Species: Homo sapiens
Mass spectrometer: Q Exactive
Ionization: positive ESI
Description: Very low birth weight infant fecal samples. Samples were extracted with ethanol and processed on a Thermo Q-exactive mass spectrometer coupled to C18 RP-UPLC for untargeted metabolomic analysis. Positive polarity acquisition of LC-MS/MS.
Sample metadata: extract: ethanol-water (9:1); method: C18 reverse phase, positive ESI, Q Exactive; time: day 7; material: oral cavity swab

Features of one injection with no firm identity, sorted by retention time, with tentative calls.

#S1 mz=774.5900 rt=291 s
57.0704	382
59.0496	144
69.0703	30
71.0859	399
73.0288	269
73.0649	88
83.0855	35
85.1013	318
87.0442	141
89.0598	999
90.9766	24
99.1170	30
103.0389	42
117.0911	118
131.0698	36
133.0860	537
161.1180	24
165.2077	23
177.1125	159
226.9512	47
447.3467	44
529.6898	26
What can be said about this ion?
C39H84NO13+; most likely C39H80O13 as [M+NH4]+. No structure assigned. (p = 0.79).
Ranked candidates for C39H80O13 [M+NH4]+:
- CCCCCCCCCCCCCCCOCCOCCOCCOCCOCCOCCOCCOCCOCCOCCOCCOCCO: 0.08
- CCCCCCCCCCCCCOCC(C)OCC(C)OCCOCCOCCOCCOCCOCCOCCOCCOCCOCCO (in silico): 0.03
- CCCCCCCCCCCCOCC(C)OCC(C)OCC(C)OCCOCCOCCOCCOCCOCCOCCOCCOCCO (in silico): 0.03
- none of these: 0.86

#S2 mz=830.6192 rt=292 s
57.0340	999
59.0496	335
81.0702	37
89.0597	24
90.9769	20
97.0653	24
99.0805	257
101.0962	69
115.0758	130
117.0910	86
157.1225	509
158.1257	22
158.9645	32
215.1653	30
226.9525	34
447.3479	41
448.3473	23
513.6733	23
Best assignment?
Ion formula probably C42H88NO14+. (p = 0.56).
Ranked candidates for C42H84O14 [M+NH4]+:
- C=CCOCC(C)OCC(C)OCC(C)OCC(C)OCC(C)OCC(C)OCC(C)OCC(C)OCC(C)OCC(C)OCC(C)OCC(C)OCC(C)O (in silico): 0.08
- C=CCOC(C)COC(C)COC(C)COC(C)COC(C)COC(C)COC(C)COC(C)COC(C)COC(C)COC(C)COC(C)COC(C)CO (in silico): 0.05
- none of these: 0.87

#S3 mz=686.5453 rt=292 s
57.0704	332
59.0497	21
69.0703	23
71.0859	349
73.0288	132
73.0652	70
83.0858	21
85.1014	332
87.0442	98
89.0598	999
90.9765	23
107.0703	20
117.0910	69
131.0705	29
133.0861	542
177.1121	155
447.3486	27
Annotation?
Tentatively CCCCCCCCCCCCCCCOCCOCCOCCOCCOCCOCCOCCOCCOCCOCCO or a related isomer (C35H72O11, [M+NH4]+). (p = 0.53).
Ranked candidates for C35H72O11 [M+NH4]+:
- CCCCCCCCCCCCCCCOCCOCCOCCOCCOCCOCCOCCOCCOCCOCCO: 0.40
- none of these: 0.60

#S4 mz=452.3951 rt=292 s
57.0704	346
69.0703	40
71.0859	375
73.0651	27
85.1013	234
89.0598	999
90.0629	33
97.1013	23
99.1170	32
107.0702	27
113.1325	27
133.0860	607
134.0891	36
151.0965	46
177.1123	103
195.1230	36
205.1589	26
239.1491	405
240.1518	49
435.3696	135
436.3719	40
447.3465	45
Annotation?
Tentatively CCCCCCCCCCCCCCOCCOCCOCCOCCOCCO or a related isomer (C24H50O6, [M+NH4]+). Likely class: Organooxygen compounds. (p = 0.55).
Ranked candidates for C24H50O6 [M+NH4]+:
- CCCCCCCCCCCCCCOCCOCCOCCOCCOCCO: 0.55
- none of these: 0.45

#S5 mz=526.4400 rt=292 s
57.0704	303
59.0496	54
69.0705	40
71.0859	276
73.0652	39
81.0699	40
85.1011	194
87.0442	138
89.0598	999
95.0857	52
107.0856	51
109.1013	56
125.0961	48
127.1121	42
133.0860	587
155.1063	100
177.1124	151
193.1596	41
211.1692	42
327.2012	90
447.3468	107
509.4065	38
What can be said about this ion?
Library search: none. No confident formula. Fragments with one fitting formula: 89.0598 C4H9O2+, 71.0859 C5H11+, 57.0704 C4H9+. Often a marker: 89.0598 (polyethylene glycol unit); isomers are possible.

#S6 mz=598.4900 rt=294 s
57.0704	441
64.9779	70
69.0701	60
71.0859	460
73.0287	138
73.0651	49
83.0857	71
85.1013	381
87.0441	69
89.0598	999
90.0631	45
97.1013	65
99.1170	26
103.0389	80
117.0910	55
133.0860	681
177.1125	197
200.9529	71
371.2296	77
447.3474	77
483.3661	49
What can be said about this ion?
Tentatively CCCCCCCCCCCCCCCOCCOCCOCCOCCOCCOCCOCCOCCO or a related isomer (C31H64O9, [M+NH4]+). (p = 0.64).
Ranked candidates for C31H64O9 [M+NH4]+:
- CCCCCCCCCCCCCCCOCCOCCOCCOCCOCCOCCOCCOCCO: 0.64
- none of these: 0.36

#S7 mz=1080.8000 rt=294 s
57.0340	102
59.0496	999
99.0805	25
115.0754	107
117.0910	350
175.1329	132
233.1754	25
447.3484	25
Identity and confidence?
[M+NH4]+ of C54H110O19; best candidate, uncertain: CC(O)COC(C)COC(C)COC(C)COC(C)COC(C)COC(C)COC(C)COC(C)COC(C)COC(C)COC(C)COC(C)COC(C)COC(C)COC(C)COC(C)COC(C)CO. (p = 0.56).
Ranked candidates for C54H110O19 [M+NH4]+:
- CC(O)COC(C)COC(C)COC(C)COC(C)COC(C)COC(C)COC(C)COC(C)COC(C)COC(C)COC(C)COC(C)COC(C)COC(C)COC(C)COC(C)COC(C)CO: 0.56
- none of these: 0.44

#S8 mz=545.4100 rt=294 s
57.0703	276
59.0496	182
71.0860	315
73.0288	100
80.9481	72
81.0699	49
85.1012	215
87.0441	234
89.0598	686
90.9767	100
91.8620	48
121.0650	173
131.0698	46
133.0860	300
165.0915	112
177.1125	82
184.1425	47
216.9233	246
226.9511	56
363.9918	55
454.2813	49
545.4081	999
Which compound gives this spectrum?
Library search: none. No confident formula. Fragments with one fitting formula: 89.0598 C4H9O2+, 71.0860 C5H11+, 57.0703 C4H9+. Often a marker: 89.0598 (polyethylene glycol unit); isomers are possible.
